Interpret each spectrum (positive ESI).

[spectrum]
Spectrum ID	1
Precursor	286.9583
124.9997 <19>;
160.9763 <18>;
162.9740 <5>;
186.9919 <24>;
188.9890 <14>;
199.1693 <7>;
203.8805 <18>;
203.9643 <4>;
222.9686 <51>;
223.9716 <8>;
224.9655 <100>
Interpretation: Composition C6H13Cl3O4P+; not identified further. What was isolated is the M+2 isotope of that ion. It comes off at 29.2 min.

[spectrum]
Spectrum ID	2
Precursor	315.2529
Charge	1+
185.1170 <16> [C10H17O3+];
203.1275 <36> [C10H19O4+];
259.1899 <100> [C14H27O4+ from *OC(=O)CCCCCCCCC(=O)OCCCC]
Interpretation: Likely Dibutyl sebacate, CCCCOC(=O)CCCCCCCCC(=O)OCCCC (C18H34O4, [M+H]+). Likely class: Fatty Acyls. It comes off at 30.5 min.
Ranked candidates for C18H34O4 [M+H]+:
  87% Dibutyl sebacate, CCCCOC(=O)CCCCCCCCC(=O)OCCCC
  13% something else

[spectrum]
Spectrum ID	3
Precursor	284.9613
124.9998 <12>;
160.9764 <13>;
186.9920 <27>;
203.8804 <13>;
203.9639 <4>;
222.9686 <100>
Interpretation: [M+H]+ of C6H12Cl3O4P; a weak lead is Tris(2-chloroethyl) phosphate, O=P(OCCCl)(OCCCl)OCCCl or something close to it. It comes off at 29.2 min.
Ranked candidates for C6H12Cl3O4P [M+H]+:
  42% Tris(2-chloroethyl) phosphate, O=P(OCCCl)(OCCCl)OCCCl
  58% something else

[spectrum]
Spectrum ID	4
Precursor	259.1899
147.1330 <4>;
163.1928 <4>;
163.8929 <4>;
175.8594 <4>;
181.0005 <4>;
181.9998 <3>;
185.1171 <18> [C10H17O3+ (loss of C4H10O)];
195.0151 <3>;
201.0178 <5>;
203.1274 <41> [C10H19O4+ (loss of C4H8)];
203.8084 <4>;
203.8876 <24>;
223.7781 <3>;
245.7992 <4>;
256.7242 <6>;
256.7644 <4>;
256.7783 <5>;
259.1898 <100> [precursor]
Interpretation: Ion C14H27O4+, likely [M+H]+ of C14H26O4; structure open. This scan alone may not settle the call. It comes off at 30.5 min.
Ranked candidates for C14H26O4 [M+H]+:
  7% dibutyladipate, CCCCOC(=O)CCCCC(=O)OCCCC
  3% Diisobutyl adipate, CC(C)COC(=O)CCCCC(=O)OCC(C)C
  3% 10-butoxy-10-oxodecanoic acid, CCCCOC(=O)CCCCCCCCC(=O)O (in silico)
  87% something else

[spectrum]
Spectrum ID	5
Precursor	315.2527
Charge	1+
185.1170 <19> [C10H17O3+];
203.1273 <41> [C10H19O4+];
259.1898 <100> [C14H27O4+ from *OC(=O)CCCCCCCCC(=O)OCCCC]
Interpretation: Likely Dibutyl sebacate, CCCCOC(=O)CCCCCCCCC(=O)OCCCC (C18H34O4, [M+H]+). Likely class: Fatty Acyls. It comes off at 30.2 min.
Ranked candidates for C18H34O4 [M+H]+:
  87% Dibutyl sebacate, CCCCOC(=O)CCCCCCCCC(=O)OCCCC
  13% something else

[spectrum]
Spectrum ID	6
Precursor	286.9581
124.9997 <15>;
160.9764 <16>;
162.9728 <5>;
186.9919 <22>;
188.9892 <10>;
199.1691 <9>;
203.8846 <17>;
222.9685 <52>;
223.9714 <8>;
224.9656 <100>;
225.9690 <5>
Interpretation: Likely inorganic or metal-containing ion. It comes off at 28.9 min.

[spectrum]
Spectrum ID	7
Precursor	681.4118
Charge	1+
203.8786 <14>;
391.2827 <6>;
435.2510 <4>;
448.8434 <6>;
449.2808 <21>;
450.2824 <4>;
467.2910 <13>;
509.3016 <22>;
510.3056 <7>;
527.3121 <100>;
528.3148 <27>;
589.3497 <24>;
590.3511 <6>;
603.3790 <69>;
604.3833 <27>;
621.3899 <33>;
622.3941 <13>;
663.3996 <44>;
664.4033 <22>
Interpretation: Tentatively Fucoxanthin, CC(=O)OC1CC(C)(C)C(=C=CC(C)=CC=CC(C)=CC=CC=C(C)C=CC=C(C)C(=O)CC23OC2(C)CC(O)CC3(C)C)C(C)(O)C1 (C42H58O6, [M+Na]+). It comes off at 29.4 min.

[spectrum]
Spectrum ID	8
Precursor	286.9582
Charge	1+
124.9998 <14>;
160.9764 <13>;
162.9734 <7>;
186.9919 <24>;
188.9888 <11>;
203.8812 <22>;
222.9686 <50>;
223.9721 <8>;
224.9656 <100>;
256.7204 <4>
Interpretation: Likely inorganic or metal-containing ion. It comes off at 29.7 min.

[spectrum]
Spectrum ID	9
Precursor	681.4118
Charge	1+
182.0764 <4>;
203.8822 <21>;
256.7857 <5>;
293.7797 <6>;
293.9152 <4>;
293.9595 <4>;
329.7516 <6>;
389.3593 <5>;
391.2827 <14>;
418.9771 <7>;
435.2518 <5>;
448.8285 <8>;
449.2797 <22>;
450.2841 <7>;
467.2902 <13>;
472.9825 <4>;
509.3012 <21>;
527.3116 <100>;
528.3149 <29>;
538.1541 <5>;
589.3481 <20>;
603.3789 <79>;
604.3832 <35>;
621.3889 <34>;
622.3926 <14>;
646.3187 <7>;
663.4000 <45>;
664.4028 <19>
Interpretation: Tentatively Fucoxanthin, CC(=O)OC1CC(C)(C)C(=C=CC(C)=CC=CC(C)=CC=CC=C(C)C=CC=C(C)C(=O)CC23OC2(C)CC(O)CC3(C)C)C(C)(O)C1 (C42H58O6, [M+Na]+). It comes off at 29.6 min.

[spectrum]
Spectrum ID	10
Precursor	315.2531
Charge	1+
185.1170 <17> [C10H17O3+];
203.1274 <37> [C10H19O4+];
259.1899 <100> [C14H27O4+ from *OC(=O)CCCCCCCCC(=O)OCCCC]
Interpretation: Likely Dibutyl sebacate, CCCCOC(=O)CCCCCCCCC(=O)OCCCC (C18H34O4, [M+H]+). Likely class: Fatty Acyls. It comes off at 30.1 min.
Ranked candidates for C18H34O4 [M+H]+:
  87% Dibutyl sebacate, CCCCOC(=O)CCCCCCCCC(=O)OCCCC
  13% something else

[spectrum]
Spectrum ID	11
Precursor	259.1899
185.1170 <16> [C10H17O3+ (loss of C4H10O)];
203.1275 <37> [C10H19O4+ (loss of C4H8)];
203.8852 <8>;
241.1786 <2>;
256.7777 <2>;
259.1899 <100> [precursor]
Interpretation: Ion C14H27O4+, likely [M+H]+ of C14H26O4; structure open. This scan alone may not settle the call. It comes off at 30.1 min.
Ranked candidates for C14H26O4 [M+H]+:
  8% dibutyladipate, CCCCOC(=O)CCCCC(=O)OCCCC
  4% Diisobutyl adipate, CC(C)COC(=O)CCCCC(=O)OCC(C)C
  3% 10-butoxy-10-oxodecanoic acid, CCCCOC(=O)CCCCCCCCC(=O)O (in silico)
  85% something else

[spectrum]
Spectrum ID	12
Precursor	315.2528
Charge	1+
185.1170 <16> [C10H17O3+];
203.1274 <38> [C10H19O4+];
259.1899 <100> [C14H27O4+ from *OC(=O)CCCCCCCCC(=O)OCCCC]
Interpretation: Likely Dibutyl sebacate, CCCCOC(=O)CCCCCCCCC(=O)OCCCC (C18H34O4, [M+H]+). Likely class: Fatty Acyls. It comes off at 30.4 min.
Ranked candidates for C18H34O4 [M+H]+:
  87% Dibutyl sebacate, CCCCOC(=O)CCCCCCCCC(=O)OCCCC
  13% something else

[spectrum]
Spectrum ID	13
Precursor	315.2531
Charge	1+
185.1171 <15> [C10H17O3+];
203.1274 <37> [C10H19O4+];
203.8908 <6>;
259.1899 <100> [C14H27O4+ from *OC(=O)CCCCCCCCC(=O)OCCCC]
Interpretation: Likely Dibutyl sebacate, CCCCOC(=O)CCCCCCCCC(=O)OCCCC (C18H34O4, [M+H]+). Likely class: Fatty Acyls. It comes off at 30.6 min.
Ranked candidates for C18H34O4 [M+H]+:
  87% Dibutyl sebacate, CCCCOC(=O)CCCCCCCCC(=O)OCCCC
  13% something else

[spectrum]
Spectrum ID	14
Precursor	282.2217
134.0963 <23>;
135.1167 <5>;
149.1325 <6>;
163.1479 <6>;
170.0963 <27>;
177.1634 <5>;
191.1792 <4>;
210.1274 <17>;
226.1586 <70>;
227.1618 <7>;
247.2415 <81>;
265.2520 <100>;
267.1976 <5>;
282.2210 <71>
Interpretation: Ion C20H28N+, likely [M+H]+ of C20H27N; structure open. It comes off at 30.6 min.

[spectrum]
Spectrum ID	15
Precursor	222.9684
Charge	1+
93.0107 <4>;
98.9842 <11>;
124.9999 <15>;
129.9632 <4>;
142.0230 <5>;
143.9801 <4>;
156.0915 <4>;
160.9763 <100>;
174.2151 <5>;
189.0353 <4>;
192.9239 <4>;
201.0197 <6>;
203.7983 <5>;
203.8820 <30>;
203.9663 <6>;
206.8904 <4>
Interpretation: [M+H]+ of C4H9Cl2O4P; a weak lead is Bis(2-chloroethyl) phosphate, O=P(O)(OCCCl)OCCCl or something close to it. This scan alone may not settle the call. It comes off at 29.1 min.
Ranked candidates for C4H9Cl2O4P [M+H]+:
  27% Bis(2-chloroethyl) phosphate, O=P(O)(OCCCl)OCCCl
  73% something else

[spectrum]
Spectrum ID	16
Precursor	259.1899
80.8724 <2>;
86.0135 <2>;
99.9514 <2>;
142.1475 <2>;
165.1910 <2>;
173.1312 <2>;
185.1169 <15> [C10H17O3+ (loss of C4H10O)];
192.2422 <2>;
201.0191 <3>;
203.1274 <41> [C10H19O4+ (loss of C4H8)];
203.8053 <2>;
203.8883 <12>;
203.9731 <3>;
252.0844 <2>;
256.7267 <2>;
256.7473 <3>;
256.7641 <2>;
259.1898 <100> [precursor]
Interpretation: Ion C14H27O4+, likely [M+H]+ of C14H26O4; structure open. This scan alone may not settle the call. It comes off at 30.4 min.
Ranked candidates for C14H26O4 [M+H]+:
  8% dibutyladipate, CCCCOC(=O)CCCCC(=O)OCCCC
  4% Diisobutyl adipate, CC(C)COC(=O)CCCCC(=O)OCC(C)C
  3% 10-butoxy-10-oxodecanoic acid, CCCCOC(=O)CCCCCCCCC(=O)O (in silico)
  85% something else

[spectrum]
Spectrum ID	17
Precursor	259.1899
185.1169 <17> [C10H17O3+ (loss of C4H10O)];
203.1275 <39> [C10H19O4+ (loss of C4H8)];
203.8899 <7>;
241.1793 <3> [C14H25O3+ (loss of H2O)];
259.1899 <100> [precursor]
Interpretation: Ion C14H27O4+, likely [M+H]+ of C14H26O4; structure open. This scan alone may not settle the call. It comes off at 30.3 min.
Ranked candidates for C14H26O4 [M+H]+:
  7% dibutyladipate, CCCCOC(=O)CCCCC(=O)OCCCC
  3% Diisobutyl adipate, CC(C)COC(=O)CCCCC(=O)OCC(C)C
  3% 10-butoxy-10-oxodecanoic acid, CCCCOC(=O)CCCCCCCCC(=O)O (in silico)
  87% something else

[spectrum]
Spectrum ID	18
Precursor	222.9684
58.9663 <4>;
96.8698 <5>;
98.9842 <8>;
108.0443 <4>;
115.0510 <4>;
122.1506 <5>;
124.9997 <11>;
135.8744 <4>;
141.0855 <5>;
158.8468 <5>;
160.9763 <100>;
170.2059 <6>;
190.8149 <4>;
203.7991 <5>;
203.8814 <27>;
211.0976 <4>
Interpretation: [M+H]+ of C4H9Cl2O4P; a weak lead is Bis(2-chloroethyl) phosphate, O=P(O)(OCCCl)OCCCl or something close to it. This scan alone may not settle the call. It comes off at 29.0 min.
Ranked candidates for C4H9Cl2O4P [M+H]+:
  27% Bis(2-chloroethyl) phosphate, O=P(O)(OCCCl)OCCCl
  73% something else

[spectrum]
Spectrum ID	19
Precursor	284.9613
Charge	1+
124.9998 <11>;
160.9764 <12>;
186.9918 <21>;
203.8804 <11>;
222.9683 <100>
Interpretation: Best ion formula, uncertain: C6H13Cl3O4P+. The call may need more than this one scan. It comes off at 29.3 min.
Ranked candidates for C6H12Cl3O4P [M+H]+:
  51% Tris(2-chloroethyl) phosphate, O=P(OCCCl)(OCCCl)OCCCl
  49% something else

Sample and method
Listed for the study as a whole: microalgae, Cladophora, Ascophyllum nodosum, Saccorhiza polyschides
Acquired on: LTQ Orbitrap
Study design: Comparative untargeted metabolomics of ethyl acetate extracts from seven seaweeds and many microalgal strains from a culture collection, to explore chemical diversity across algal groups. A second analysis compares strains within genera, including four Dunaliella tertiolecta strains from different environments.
Material: microalgal culture extract
Strain: CCAP 211-21A
Extract: ethyl acetate
Study: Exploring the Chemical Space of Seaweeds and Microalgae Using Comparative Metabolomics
